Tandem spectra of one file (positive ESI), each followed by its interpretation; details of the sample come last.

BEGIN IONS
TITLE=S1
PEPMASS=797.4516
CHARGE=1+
70.065 575 C4H8N+
72.081 573 C4H10N+
86.096 398 C5H12N+
147.076 270 C5H11N2O3+
184.108 123 C8H14N3O2+
212.103 999 C9H14N3O3+
214.119 284 C9H16N3O3+
260.160 158 C11H22N3O4+
325.187 232 C15H25N4O4+
471.256 411
END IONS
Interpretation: Ion C35H61N10O11+, likely [M+H]+ of C35H60N10O11; structure open. It comes off at 3.0 min.

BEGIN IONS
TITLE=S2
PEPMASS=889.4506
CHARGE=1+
70.065 302 C4H8N+
84.045 88 C4H6NO+
86.097 999 C5H12N+
143.118 166 C7H15N2O+
171.113 101 C8H15N2O2+
197.128 135 C10H17N2O2+
215.139 243 C10H19N2O3+
217.082 175 C8H13N2O5+
243.134 395 C11H19N2O4+
300.155 216 C13H22N3O5+
END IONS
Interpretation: Tentative composition C38H65N8O16+. It comes off at 3.1 min.

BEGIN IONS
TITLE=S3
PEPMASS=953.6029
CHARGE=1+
70.065 888 C4H8N+
84.081 163 C5H10N+
86.097 999 C5H12N+
129.102 158
147.113 130 C6H15N2O2+
155.082 635 C7H11N2O2+
199.181 497 C11H23N2O+
227.175 390 C12H23N2O2+
284.124 653 C12H18N3O5+
397.209 148
END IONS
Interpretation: Ion C45H81N10O12+, likely [M+H]+ of C45H80N10O12; structure open. It comes off at 3.2 min.

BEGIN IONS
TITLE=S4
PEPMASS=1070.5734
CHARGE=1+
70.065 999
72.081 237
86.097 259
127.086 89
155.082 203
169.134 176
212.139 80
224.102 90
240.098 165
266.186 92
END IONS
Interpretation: By mass alone: 169.134 C9H17N2O+, 155.082 C7H11N2O2+, 127.086 C6H11N2O+, 86.097 C5H12N+, 72.081 C4H10N+, 70.065 C4H8N+. Often a marker: 86.097 (leucine or isoleucine immonium), 70.065 (proline immonium); isomers are possible. No confident formula. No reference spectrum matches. It comes off at 3.2 min.

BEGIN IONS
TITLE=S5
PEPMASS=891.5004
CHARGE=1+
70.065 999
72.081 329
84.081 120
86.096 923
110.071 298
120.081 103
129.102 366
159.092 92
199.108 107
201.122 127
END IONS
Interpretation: By mass alone: 159.092 C10H11N2+, 120.081 C8H10N+, 110.071 C5H8N3+, 86.096 C5H12N+, 84.081 C5H10N+, 72.081 C4H10N+, 70.065 C4H8N+. Often a marker: 110.071 (histidine immonium), 86.096 (leucine or isoleucine immonium), 70.065 (proline immonium); isomers are possible. No confident formula. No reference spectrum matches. It comes off at 3.0 min.

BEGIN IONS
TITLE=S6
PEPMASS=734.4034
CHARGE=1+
70.065 852 C4H8N+
72.081 175 C4H10N+
86.096 522 C5H12N+
110.071 368 C5H8N3+
120.081 204 C8H10N+
166.061 206 C7H8N3O2+
207.124 213 C10H15N4O+
235.119 999 C11H15N4O2+
306.155 156
734.405 141 C33H57N7NaO10+ (precursor)
END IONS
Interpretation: Tentative composition C33H57N7NaO10+. Another ion of the same compound would help confirm this. It comes off at 3.1 min.

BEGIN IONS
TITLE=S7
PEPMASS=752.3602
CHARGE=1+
70.065 999 C4H8N+
72.081 332 C4H10N+
84.044 207 C4H6NO+
84.081 243 C5H10N+
86.096 608 C5H12N+
102.055 135 C4H8NO2+
110.071 132 C5H8N3+
120.081 365 C8H10N+
129.102 321
136.076 209 C8H10NO+
END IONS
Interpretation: Tentative composition C37H50N7O10+. Another ion of the same compound would help confirm this. It comes off at 3.1 min.

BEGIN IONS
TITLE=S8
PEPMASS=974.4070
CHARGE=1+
70.065 475 C4H8N+
84.081 264 C5H10N+
86.097 716 C5H12N+
101.070 85 C4H9N2O+
120.081 999 C8H10N+
129.102 122
201.123 137 C9H17N2O3+
207.113 284 C11H15N2O2+
235.108 270 C12H15N2O3+
263.102 124 C13H15N2O4+
END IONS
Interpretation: Ion C43H60N9O17+, likely [M+H]+ of C43H59N9O17; structure open. Likely class: Polypeptides. It comes off at 3.1 min.

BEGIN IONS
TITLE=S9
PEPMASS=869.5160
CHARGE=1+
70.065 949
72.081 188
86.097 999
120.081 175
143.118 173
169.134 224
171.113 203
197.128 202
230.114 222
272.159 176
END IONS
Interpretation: By mass alone: 171.113 C8H15N2O2+, 169.134 C9H17N2O+, 143.118 C7H15N2O+, 120.081 C8H10N+, 86.097 C5H12N+, 72.081 C4H10N+, 70.065 C4H8N+. Often a marker: 120.081 (phenylalanine immonium), 86.097 (leucine or isoleucine immonium), 70.065 (proline immonium); isomers are possible. No confident formula. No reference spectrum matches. It comes off at 3.0 min.

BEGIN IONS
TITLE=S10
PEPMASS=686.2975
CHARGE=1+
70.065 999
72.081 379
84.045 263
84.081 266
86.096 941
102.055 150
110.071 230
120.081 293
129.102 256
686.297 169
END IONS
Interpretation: By mass alone: 120.081 C8H10N+, 110.071 C5H8N3+, 102.055 C4H8NO2+, 86.096 C5H12N+, 84.081 C5H10N+, 84.045 C4H6NO+, 72.081 C4H10N+, 70.065 C4H8N+. Often a marker: 120.081 (phenylalanine immonium), 110.071 (histidine immonium), 86.096 (leucine or isoleucine immonium); isomers are possible. Tentative formulas, best first: C27H48N3O17+ 0.27. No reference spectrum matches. It comes off at 3.1 min.

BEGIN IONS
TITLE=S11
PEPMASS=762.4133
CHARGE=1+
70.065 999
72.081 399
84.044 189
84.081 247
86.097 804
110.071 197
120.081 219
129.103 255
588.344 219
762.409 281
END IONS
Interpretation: By mass alone: 120.081 C8H10N+, 110.071 C5H8N3+, 86.097 C5H12N+, 84.081 C5H10N+, 84.044 C4H6NO+, 72.081 C4H10N+, 70.065 C4H8N+. Often a marker: 120.081 (phenylalanine immonium), 110.071 (histidine immonium), 86.097 (leucine or isoleucine immonium); isomers are possible. No confident formula. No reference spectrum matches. It comes off at 3.0 min.

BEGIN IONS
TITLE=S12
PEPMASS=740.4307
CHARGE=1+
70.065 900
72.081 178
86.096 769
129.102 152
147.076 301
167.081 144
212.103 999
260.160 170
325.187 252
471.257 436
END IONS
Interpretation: By mass alone: 167.081 C8H11N2O2+, 147.076 C5H11N2O3+, 86.096 C5H12N+, 72.081 C4H10N+, 70.065 C4H8N+. Often a marker: 86.096 (leucine or isoleucine immonium), 70.065 (proline immonium); isomers are possible. No confident formula. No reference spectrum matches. It comes off at 3.0 min.

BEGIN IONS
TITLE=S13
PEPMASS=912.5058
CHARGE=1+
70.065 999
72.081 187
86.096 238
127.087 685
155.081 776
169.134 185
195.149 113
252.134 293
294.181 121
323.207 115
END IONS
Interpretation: By mass alone: 169.134 C9H17N2O+, 155.081 C7H11N2O2+, 127.087 C6H11N2O+, 86.096 C5H12N+, 72.081 C4H10N+, 70.065 C4H8N+. Often a marker: 86.096 (leucine or isoleucine immonium), 70.065 (proline immonium); isomers are possible. No confident formula. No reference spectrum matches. It comes off at 3.1 min.

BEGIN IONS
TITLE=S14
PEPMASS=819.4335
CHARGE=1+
70.065 999 C4H8N+
72.081 330 C4H10N+
86.097 905 C5H12N+
110.071 214 C5H8N3+
120.081 227 C8H10N+
129.102 298
173.128 567 C8H17N2O2+
201.123 369 C9H17N2O3+
645.369 199
819.434 422 C35H60N10NaO11+ (precursor)
END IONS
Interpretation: Ion C35H60N10NaO11+, likely [M+Na]+ of C35H60N10O11; structure open. Another ion of the same compound would help confirm this. It comes off at 3.0 min.

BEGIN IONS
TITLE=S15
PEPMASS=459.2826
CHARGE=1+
70.065 370 C4H8N+
72.081 567 C4H10N+
84.045 115 C4H6NO+
84.081 126 C5H10N+
86.096 999 C5H12N+
120.081 155 C8H10N+
129.102 144
185.165 158 C10H21N2O+
201.123 172 C9H17N2O3+
229.118 97 C10H17N2O4+
END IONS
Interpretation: Tentative composition C21H39N4O7+. It comes off at 3.0 min.

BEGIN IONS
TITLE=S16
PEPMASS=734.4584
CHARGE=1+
70.065 529 C4H8N+
86.096 303 C5H12N+
110.071 272 C5H8N3+
129.102 103
166.061 174 C7H8N3O2+
207.124 196 C10H15N4O+
209.103 106 C9H13N4O2+
235.119 999 C11H15N4O2+
306.156 174
419.240 128
END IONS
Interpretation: Ion C35H60N9O8+, likely [M+H]+ of C35H59N9O8; structure open. A better scan would help confirm this. It comes off at 3.0 min.

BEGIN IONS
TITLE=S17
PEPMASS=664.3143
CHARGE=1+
70.065 237 C4H8N+
72.081 280 C4H10N+
86.097 999 C5H12N+
104.053 193 C4H10NS+
143.118 147 C7H15N2O+
186.124 435 C8H16N3O2+
189.069 212
214.119 224 C9H16N3O3+
228.135 104 C10H18N3O3+
285.156 121 C12H21N4O4+
END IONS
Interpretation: Ion C27H50N7O8S2+, likely [M+H]+ of C27H49N7O8S2; structure open. Likely class: Carboxylic acids and derivatives. It comes off at 3.1 min.
Structure candidates for C27H49N7O8S2 [M+H]+, most likely first: CCC(C)C(NC(=O)CNC(=O)C(N)CCSC)C(=O)NC(CC(N)=O)C(=O)NC(C(=O)NC(CCSC)C(=O)O)C(C)C (in silico) (0.12); something else (0.88)

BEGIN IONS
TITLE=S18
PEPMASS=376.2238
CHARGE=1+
70.065 999 C4H8N+
86.097 517 C5H12N+
120.081 247 C8H10N+
136.076 110 C8H10NO+
183.149 249 C10H19N2O+ (C10H11NO3 lost)
188.071 128 C11H10NO2+ (C9H20N2O2 lost)
211.144 118 C11H19N2O2+ (C9H11NO2 lost)
217.136 262
229.155 161 C11H21N2O3+ (C9H9NO lost)
263.139 184 C14H19N2O3+ (C6H11NO lost)
END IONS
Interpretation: Ion C20H30N3O4+, likely [M+H]+ of C20H29N3O4; structure open. It comes off at 3.0 min.

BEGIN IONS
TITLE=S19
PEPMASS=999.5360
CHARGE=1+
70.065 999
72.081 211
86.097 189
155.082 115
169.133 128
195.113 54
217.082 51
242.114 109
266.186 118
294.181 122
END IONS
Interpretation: By mass alone: 169.133 C9H17N2O+, 155.082 C7H11N2O2+, 86.097 C5H12N+, 72.081 C4H10N+, 70.065 C4H8N+. Often a marker: 86.097 (leucine or isoleucine immonium), 70.065 (proline immonium); isomers are possible. No confident formula. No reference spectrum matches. It comes off at 3.1 min.

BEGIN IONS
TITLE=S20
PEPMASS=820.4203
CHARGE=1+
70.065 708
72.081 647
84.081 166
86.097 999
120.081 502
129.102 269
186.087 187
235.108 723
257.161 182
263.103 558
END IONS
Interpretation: By mass alone: 120.081 C8H10N+, 86.097 C5H12N+, 84.081 C5H10N+, 72.081 C4H10N+, 70.065 C4H8N+. Often a marker: 120.081 (phenylalanine immonium), 86.097 (leucine or isoleucine immonium), 84.081 (lysine or pipecolate immonium); isomers are possible. No confident formula. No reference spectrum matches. It comes off at 3.1 min.

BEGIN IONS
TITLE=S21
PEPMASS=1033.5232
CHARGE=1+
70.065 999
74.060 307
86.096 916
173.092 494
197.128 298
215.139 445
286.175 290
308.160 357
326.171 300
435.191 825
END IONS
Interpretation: By mass alone: 173.092 C7H13N2O3+, 86.096 C5H12N+, 74.060 C3H8NO+, 70.065 C4H8N+. Often a marker: 86.096 (leucine or isoleucine immonium), 70.065 (proline immonium); isomers are possible. No confident formula. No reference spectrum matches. It comes off at 3.1 min.

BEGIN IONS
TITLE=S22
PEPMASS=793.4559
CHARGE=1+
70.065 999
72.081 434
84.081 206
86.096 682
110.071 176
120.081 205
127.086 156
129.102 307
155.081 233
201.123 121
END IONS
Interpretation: By mass alone: 155.081 C7H11N2O2+, 127.086 C6H11N2O+, 120.081 C8H10N+, 110.071 C5H8N3+, 86.096 C5H12N+, 84.081 C5H10N+, 72.081 C4H10N+, 70.065 C4H8N+. Often a marker: 120.081 (phenylalanine immonium), 110.071 (histidine immonium), 86.096 (leucine or isoleucine immonium); isomers are possible. No confident formula. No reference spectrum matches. It comes off at 3.1 min.

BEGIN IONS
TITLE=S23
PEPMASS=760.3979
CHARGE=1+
70.065 237 C4H8N+
72.081 999 C4H10N+
86.097 779 C5H12N+
143.082 178 C6H11N2O2+
159.092 599 C10H11N2+
211.144 220 C11H19N2O2+
245.092 387 C13H13N2O3+
258.145 171 C11H20N3O4+
262.119 230 C13H16N3O3+
400.219 223
END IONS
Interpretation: Ion C35H54N9O10+, likely [M+H]+ of C35H53N9O10; structure open. Likely class: Polypeptides. It comes off at 3.1 min.

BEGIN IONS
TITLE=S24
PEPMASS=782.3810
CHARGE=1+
70.065 999 C4H8N+
72.081 328 C4H10N+
84.045 239 C4H6NO+
84.081 237 C5H10N+
86.097 779 C5H12N+
110.072 267 C5H8N3+
120.081 307 C8H10N+
129.102 290
380.190 201
782.384 584 C35H53N9NaO10+ (precursor)
END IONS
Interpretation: Tentative composition C35H53N9NaO10+. Another ion of the same compound would help confirm this. It comes off at 3.2 min.

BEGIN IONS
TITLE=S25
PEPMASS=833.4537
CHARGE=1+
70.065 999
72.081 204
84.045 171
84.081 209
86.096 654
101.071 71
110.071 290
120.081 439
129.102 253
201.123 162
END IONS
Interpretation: By mass alone: 120.081 C8H10N+, 110.071 C5H8N3+, 101.071 C4H9N2O+, 86.096 C5H12N+, 84.081 C5H10N+, 84.045 C4H6NO+, 72.081 C4H10N+, 70.065 C4H8N+. Often a marker: 120.081 (phenylalanine immonium), 110.071 (histidine immonium), 86.096 (leucine or isoleucine immonium); isomers are possible. No confident formula. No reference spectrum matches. It comes off at 3.1 min.

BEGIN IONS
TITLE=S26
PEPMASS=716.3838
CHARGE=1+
70.065 314 C4H8N+
72.081 147 C4H10N+
86.096 999 C5H12N+
129.102 96
143.118 201 C7H15N2O+
171.113 154 C8H15N2O2+
211.181 84 C12H23N2O+
228.134 93 C10H18N3O3+
263.087 104 C9H15N2O7+
341.219 105 C16H29N4O4+
END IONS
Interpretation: Tentative composition C31H54N7O12+. It comes off at 3.0 min.

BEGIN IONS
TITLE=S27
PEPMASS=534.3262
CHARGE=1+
70.065 822 C4H8N+
72.081 260 C4H10N+
84.081 253 C5H10N+
86.097 975 C5H12N+
110.071 240 C5H8N3+
120.081 240 C8H10N+
129.102 275
324.190 293 C14H27N3NaO4+
437.273 290 C20H38N4NaO5+ (C5H7NO lost)
534.327 999 C25H45N5NaO6+ (precursor)
END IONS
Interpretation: Ion C25H45N5NaO6+, likely [M+Na]+ of C25H45N5O6; structure open. Another ion of the same compound would help confirm this. It comes off at 3.2 min.

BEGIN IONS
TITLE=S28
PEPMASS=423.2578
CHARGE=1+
70.065 632 C4H8N+
72.081 457 C4H10N+
84.045 189 C4H6NO+
84.081 319 C5H10N+
86.097 999 C5H12N+
120.081 232 C8H10N+
129.102 359
211.105 255 C8H16N2NaO3+
310.174 842 C13H25N3NaO4+ (C6H11NO lost)
423.258 981 C19H36N4NaO5+ (precursor)
END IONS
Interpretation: Tentative composition C19H36N4NaO5+. It comes off at 3.0 min.

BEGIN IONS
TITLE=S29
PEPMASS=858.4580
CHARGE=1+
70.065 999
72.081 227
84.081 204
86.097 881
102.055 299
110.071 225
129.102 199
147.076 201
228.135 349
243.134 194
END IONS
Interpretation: By mass alone: 147.076 C5H11N2O3+, 110.071 C5H8N3+, 102.055 C4H8NO2+, 86.097 C5H12N+, 84.081 C5H10N+, 72.081 C4H10N+, 70.065 C4H8N+. Often a marker: 110.071 (histidine immonium), 86.097 (leucine or isoleucine immonium), 84.081 (lysine or pipecolate immonium); isomers are possible. No confident formula. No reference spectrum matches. It comes off at 3.1 min.

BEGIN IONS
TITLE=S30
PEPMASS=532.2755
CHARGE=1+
70.065 419 C4H8N+
72.081 333 C4H10N+
86.096 999 C5H12N+
110.071 154 C5H8N3+
120.081 198 C8H10N+
129.102 205
159.091 160 C10H11N2+
241.134 252 C15H17N2O+
258.160 440 C15H20N3O+
286.155 202 C16H20N3O2+
END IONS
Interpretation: Tentative composition C26H38N5O7+. It comes off at 3.1 min.

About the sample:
Source: Mus musculus
Instrument: Q Exactive
Material: jejunum
Extract: methanol-water (1:1)
Method: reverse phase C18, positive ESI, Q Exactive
Project: ABX 3D Mouse Plates 1-16
Repository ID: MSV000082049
